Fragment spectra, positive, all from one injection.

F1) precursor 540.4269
81.071 / 3 [C6H9+]
95.086 / 4 [C7H11+]
116.073 / 3 [C5H10NO2+]
123.118 / 7 [C9H15+]
162.949 / 2
172.081 / 3
174.113 / 3 [C8H16NO3+]
184.076 / 6 [C12H10NO+]
207.181 / 2
237.153 / 3
245.105 / 2 [C11H17O6+]
283.265 / 19 [C18H35O2+]
284.273 / 5
298.277 / 2 [C18H36NO2+]
299.170 / 2
321.252 / 2
335.295 / 4 [C22H39O2+]
340.322 / 53 [C21H42NO2+]
341.328 / 17
342.328 / 3
366.333 / 3
454.001 / 2
520.415 / 2
537.302 / 3
537.342 / 6
537.373 / 3
538.001 / 2
540.429 / 100 [C31H58NO6+ (precursor)]
Interpretation: Ion formula probably C31H58NO6+. A better scan would help confirm this. Confidence 0.77. It comes off at 530 s.

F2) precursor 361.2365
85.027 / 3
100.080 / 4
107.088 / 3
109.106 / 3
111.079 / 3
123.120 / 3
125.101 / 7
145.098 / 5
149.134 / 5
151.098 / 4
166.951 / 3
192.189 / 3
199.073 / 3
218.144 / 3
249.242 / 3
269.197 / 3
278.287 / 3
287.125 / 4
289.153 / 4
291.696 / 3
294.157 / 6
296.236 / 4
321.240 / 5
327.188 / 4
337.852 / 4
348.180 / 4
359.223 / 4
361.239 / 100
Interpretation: Ion formula probably C20H34NaO4+. A better scan would help confirm this. It comes off at 524 s.

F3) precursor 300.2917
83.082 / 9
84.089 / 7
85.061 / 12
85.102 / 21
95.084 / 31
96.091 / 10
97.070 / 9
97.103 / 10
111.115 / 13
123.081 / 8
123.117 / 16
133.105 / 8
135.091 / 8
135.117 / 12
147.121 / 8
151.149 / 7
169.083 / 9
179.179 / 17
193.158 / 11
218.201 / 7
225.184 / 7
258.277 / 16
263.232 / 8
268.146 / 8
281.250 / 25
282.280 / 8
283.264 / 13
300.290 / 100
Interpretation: Ion formula probably C18H38NO2+. It comes off at 533 s.

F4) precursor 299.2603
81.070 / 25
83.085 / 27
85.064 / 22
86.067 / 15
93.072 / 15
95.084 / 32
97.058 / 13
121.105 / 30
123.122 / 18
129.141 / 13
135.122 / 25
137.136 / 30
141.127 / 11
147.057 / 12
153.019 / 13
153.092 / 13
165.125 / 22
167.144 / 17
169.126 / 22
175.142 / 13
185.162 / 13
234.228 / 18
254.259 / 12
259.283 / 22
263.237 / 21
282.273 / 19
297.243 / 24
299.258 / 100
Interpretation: The ion is C18H35O3+. A better scan would help confirm this. Much of the strong signal is not assigned to this ion. It comes off at 524 s.

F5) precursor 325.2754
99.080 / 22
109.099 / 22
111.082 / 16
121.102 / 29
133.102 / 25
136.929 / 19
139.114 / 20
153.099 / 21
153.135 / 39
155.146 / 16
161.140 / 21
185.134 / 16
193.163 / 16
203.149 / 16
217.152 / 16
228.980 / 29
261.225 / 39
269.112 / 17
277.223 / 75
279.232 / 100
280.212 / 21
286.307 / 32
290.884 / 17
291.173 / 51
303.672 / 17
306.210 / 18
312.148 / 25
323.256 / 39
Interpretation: Ion formula probably C20H37O3+. A better scan would help confirm this. Much of the strong signal is not assigned to this ion. It comes off at 506 s.

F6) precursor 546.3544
104.108 / 10 [C5H14NO+]
146.983 / 10
171.044 / 5
171.119 / 4 [C13H15+]
184.075 / 16
188.834 / 5
199.140 / 5
202.159 / 5
205.024 / 4
217.185 / 4
223.133 / 8
291.199 / 5 [C18H27O3+]
318.252 / 6
333.273 / 5
341.282 / 5
341.311 / 14
393.242 / 4
395.234 / 4
431.305 / 5
487.225 / 6
487.281 / 40 [C23H45NaO7P+ loss of C3H9N]
488.278 / 17 [C22H44NNaO7P+ loss of C4H10]
500.360 / 7
542.237 / 5
543.340 / 10
543.876 / 5
544.337 / 5
546.353 / 100 [C26H54NNaO7P+ (precursor)]
Interpretation: Tentatively the lipid LPC 18:0 (C26H54NO7P, [M+Na]+). Confidence 0.56. It comes off at 508 s.

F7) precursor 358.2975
81.070 / 26 [C6H9+]
95.086 / 18 [C7H11+]
99.081 / 17 [C6H11O+]
105.034 / 12 [C7H5O+]
105.071 / 11 [C8H9+]
107.085 / 22 [C8H11+]
121.102 / 15 [C9H13+]
133.101 / 16 [C10H13+]
147.120 / 24
155.108 / 19 [C9H15O2+]
163.115 / 19 [C11H15O+ loss of C9H25NO3]
173.118 / 29 [C9H17O3+ loss of C11H23NO]
179.144 / 13 [C12H19O+ loss of C8H21NO3]
193.123 / 19 [C12H17O2+ loss of C8H23NO2]
199.133 / 13 [C11H19O3+ loss of C9H21NO]
201.148 / 24 [C11H21O3+ loss of C9H19NO]
202.152 / 17
217.143 / 15 [C11H21O4+ loss of C9H19N]
241.186 / 35
259.210 / 20 [C18H27O+ loss of C2H13NO3]
277.219 / 100 [C18H29O2+ loss of C2H11NO2]
278.223 / 27
279.233 / 13 [C18H31O2+ loss of C2H9NO2]
293.204 / 20
295.225 / 12 [C18H31O3+ loss of C2H9NO]
305.252 / 42 [C20H33O2+ loss of 2 H2O + NH3]
319.230 / 11
323.259 / 70 [C20H35O3+ loss of H2O + NH3]
Interpretation: Ion C20H40NO4+, likely [M+NH4]+ of C20H36O4; structure open. A better scan would help confirm this. Confidence 0.79. It comes off at 508 s.

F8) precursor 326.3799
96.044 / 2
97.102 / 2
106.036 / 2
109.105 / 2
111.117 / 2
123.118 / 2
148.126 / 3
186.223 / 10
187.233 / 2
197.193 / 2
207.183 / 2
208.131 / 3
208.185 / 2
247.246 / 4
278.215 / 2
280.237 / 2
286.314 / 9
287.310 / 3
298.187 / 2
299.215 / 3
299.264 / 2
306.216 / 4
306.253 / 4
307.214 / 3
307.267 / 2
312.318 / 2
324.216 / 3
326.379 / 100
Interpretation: Ion formula probably C22H48N+. A better scan would help confirm this. It comes off at 535 s.

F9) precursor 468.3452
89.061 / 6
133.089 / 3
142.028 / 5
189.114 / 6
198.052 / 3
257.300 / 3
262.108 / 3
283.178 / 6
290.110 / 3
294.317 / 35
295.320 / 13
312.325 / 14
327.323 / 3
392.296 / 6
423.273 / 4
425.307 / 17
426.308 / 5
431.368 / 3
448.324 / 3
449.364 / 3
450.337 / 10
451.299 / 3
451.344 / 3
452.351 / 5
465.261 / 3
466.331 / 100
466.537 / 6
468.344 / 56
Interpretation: The ion is C23H51NO6P+. It comes off at 515 s.

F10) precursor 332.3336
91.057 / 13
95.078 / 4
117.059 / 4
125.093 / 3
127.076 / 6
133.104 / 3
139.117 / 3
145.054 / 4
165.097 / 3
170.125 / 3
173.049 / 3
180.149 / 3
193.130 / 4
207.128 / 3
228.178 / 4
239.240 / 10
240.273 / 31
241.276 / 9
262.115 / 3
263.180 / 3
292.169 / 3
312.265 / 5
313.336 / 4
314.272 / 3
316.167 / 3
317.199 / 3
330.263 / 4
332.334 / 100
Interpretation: [M]+ of C23H42N; a weak lead is Benzyl-dimethyl-tetradecylammonium, CCCCCCCCCCCCCC[N+](C)(C)Cc1ccccc1 or something close to it. It comes off at 501 s.

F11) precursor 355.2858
81.071 / 10 [C6H9+]
83.084 / 9 [C6H11+]
95.084 / 12
97.103 / 9 [C7H13+]
99.084 / 7
121.103 / 12 [C9H13+]
123.118 / 20 [C9H15+]
125.097 / 10 [C8H13O+]
135.120 / 8
137.135 / 8 [C10H17+]
139.115 / 8
147.119 / 9 [C11H15+]
151.159 / 10
161.135 / 7 [C12H17+ loss of C9H22O4]
165.167 / 6
240.202 / 6
245.229 / 64 [C18H29+ loss of C3H10O4]
257.193 / 6 [C18H25O+ loss of C3H14O3]
263.240 / 100 [C18H31O+ loss of C3H8O3]
264.236 / 18
293.214 / 67 [C18H29O3+ loss of C3H10O]
294.212 / 14
295.231 / 12 [C18H31O3+ loss of C3H8O]
321.239 / 7
322.249 / 9
337.246 / 9
337.276 / 34 [C21H37O3+ loss of H2O]
355.289 / 23 [C21H39O4+ (precursor)]
Interpretation: Likely the lipid MG 18:2 (C21H38O4, [M+H]+). Confidence 0.75. It comes off at 539 s.

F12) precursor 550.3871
86.090 / 4
104.107 / 24 [C5H14NO+]
127.074 / 4
133.064 / 4 [C9H9O+]
133.103 / 6 [C10H13+]
155.112 / 4
163.111 / 4 [C11H15O+]
184.074 / 64 [C5H15NO4P+]
193.125 / 5 [C12H17O2+]
206.146 / 4
220.132 / 4
258.112 / 5
277.217 / 5 [C18H29O2+]
290.220 / 4
316.168 / 4
333.206 / 4
350.221 / 4
421.352 / 4
423.788 / 4
513.412 / 4
531.477 / 4
532.377 / 8 [C28H55NO6P+ loss of H2O]
533.386 / 5
541.365 / 4
547.307 / 4
547.372 / 15
548.354 / 5
550.386 / 100 [C28H57NO7P+ (precursor)]
Interpretation: Likely the lipid LPC 20:1 (C28H56NO7P, [M+H]+). Confidence 0.75. It comes off at 518 s.

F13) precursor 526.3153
88.039 / 12 [C3H6NO2+]
106.050 / 21 [C3H8NO3+]
155.013 / 6
173.022 / 7 [C3H10O6P+]
184.075 / 28
260.056 / 5
267.272 / 2
341.307 / 100 [C21H41O3+ loss of C3H8NO6P]
342.311 / 22
354.303 / 11 [C21H40NO3+ loss of C3H9O6P]
421.274 / 25 [C21H42O6P+ loss of C3H7NO3]
422.275 / 8
508.303 / 24 [C24H47NO8P+ loss of H2O]
509.310 / 6
524.373 / 17
526.316 / 42 [C24H49NO9P+ (precursor)]
Interpretation: Likely the lipid LPS 18:0 (C24H48NO9P, [M+H]+). Confidence 0.77. It comes off at 494 s.

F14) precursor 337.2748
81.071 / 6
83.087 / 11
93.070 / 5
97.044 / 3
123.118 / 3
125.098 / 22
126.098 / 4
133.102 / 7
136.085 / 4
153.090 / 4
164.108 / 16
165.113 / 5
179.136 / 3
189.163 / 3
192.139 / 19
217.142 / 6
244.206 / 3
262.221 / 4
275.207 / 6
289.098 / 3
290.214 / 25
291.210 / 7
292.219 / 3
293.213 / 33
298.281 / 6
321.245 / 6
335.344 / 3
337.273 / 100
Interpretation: The ion is C21H37O3+. A better scan would help confirm this. It comes off at 541 s.

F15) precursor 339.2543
91.056 / 5 [C7H7+]
99.080 / 16 [C6H11O+]
113.101 / 6
133.093 / 8
139.111 / 7
143.147 / 7
151.114 / 9 [C10H15O+ loss of C10H20O3]
155.055 / 6
163.109 / 6
167.105 / 6
177.126 / 6
179.913 / 7
193.116 / 6
201.171 / 8
207.074 / 6
209.159 / 6
216.123 / 6
239.092 / 7
275.199 / 12 [C18H27O2+ loss of C2H8O2]
275.298 / 6
277.215 / 12 [C18H29O2+ loss of C2H6O2]
291.200 / 8 [C18H27O3+ loss of C2H8O]
293.211 / 100 [C18H29O3+ loss of C2H6O]
294.218 / 27
295.227 / 6 [C18H31O3+ loss of C2H4O]
321.248 / 10 [C20H33O3+ loss of H2O]
337.118 / 6
339.252 / 14
Interpretation: Ion formula probably C20H35O4+. Confidence 0.86. It comes off at 525 s.

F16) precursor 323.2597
81.070 / 15 [C6H9+]
93.070 / 16 [C7H9+]
95.051 / 11 [C6H7O+]
97.062 / 10
119.085 / 11 [C9H11+]
141.094 / 6
147.118 / 12 [C11H15+ loss of C9H20O3]
151.117 / 14
153.168 / 6
165.132 / 6
177.121 / 10
177.165 / 10 [C13H21+ loss of C7H14O3]
178.102 / 6
186.226 / 16
199.136 / 7 [C11H19O3+ loss of C9H16]
207.176 / 9 [C14H23O+ loss of C6H12O2]
247.244 / 7 [C18H31+ loss of C2H4O3]
259.207 / 7 [C18H27O+ loss of C2H8O2]
260.251 / 7
277.218 / 21 [C18H29O2+ loss of C2H6O]
279.243 / 8
283.262 / 8
305.213 / 10
305.251 / 100 [C20H33O2+ loss of H2O]
306.253 / 35
321.240 / 87
321.282 / 7
323.259 / 29 [C20H35O3+ (precursor)]
Interpretation: Ion formula probably C20H35O3+. Confidence 0.61. It comes off at 532 s.

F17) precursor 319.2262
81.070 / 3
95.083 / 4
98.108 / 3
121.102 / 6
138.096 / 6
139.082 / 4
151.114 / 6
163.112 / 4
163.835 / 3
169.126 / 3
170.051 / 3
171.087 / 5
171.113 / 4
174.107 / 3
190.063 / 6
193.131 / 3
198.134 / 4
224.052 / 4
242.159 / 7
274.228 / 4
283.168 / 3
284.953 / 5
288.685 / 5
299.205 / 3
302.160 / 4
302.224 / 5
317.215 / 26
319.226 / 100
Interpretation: The ion is C18H32NaO3+. This ion alone may not settle the call. It comes off at 493 s.

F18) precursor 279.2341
79.054 / 8 [C6H7+]
81.069 / 13 [C6H9+ loss of C12H22O2]
83.087 / 19 [C6H11+ loss of C12H20O2]
93.069 / 11 [C7H9+ loss of C11H22O2]
97.101 / 7 [C7H13+ loss of C11H18O2]
98.105 / 8
107.085 / 27 [C8H11+ loss of C10H20O2]
109.103 / 24 [C8H13+ loss of C10H18O2]
119.085 / 7 [C9H11+ loss of C9H20O2]
121.105 / 15
123.116 / 7 [C9H15+ loss of C9H16O2]
133.101 / 16 [C10H13+ loss of C8H18O2]
135.113 / 13
136.118 / 18
137.096 / 15 [C9H13O+ loss of C9H18O]
137.133 / 8 [C10H17+ loss of C8H14O2]
148.121 / 7
153.129 / 41 [C10H17O+ loss of C8H14O]
163.113 / 14 [C11H15O+ loss of C7H16O]
177.123 / 11
210.971 / 11
225.918 / 8
233.108 / 9
233.138 / 7
261.224 / 12 [C18H29O+ loss of H2O]
271.123 / 7
277.219 / 8
279.236 / 100 [C18H31O2+ (precursor)]
Interpretation: Ion formula probably C18H31O2+. Confidence 0.86. It comes off at 502 s.

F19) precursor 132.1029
81.047 / 2
86.097 / 100 [C5H12N+ loss of CH2O2]
132.104 / 100 [C6H14NO2+ (precursor)]
Interpretation: Ion C6H14NO2+, likely [M+H]+ of C6H13NO2; structure open. Confidence 0.78. It comes off at 494 s.
Possible structures for C6H13NO2 [M+H]+ (probability): Isoleucine, CCC(C)C(N)C(=O)O 30%; Leucine, CC(C)CC(N)C(=O)O 6%; other 64%

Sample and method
Organism or sample type: Mus musculus
Instrument: maXis
Preparation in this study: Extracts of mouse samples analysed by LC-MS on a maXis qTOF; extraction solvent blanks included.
Genotype: Cd8a knockout
Model: MUP-uPA
Study: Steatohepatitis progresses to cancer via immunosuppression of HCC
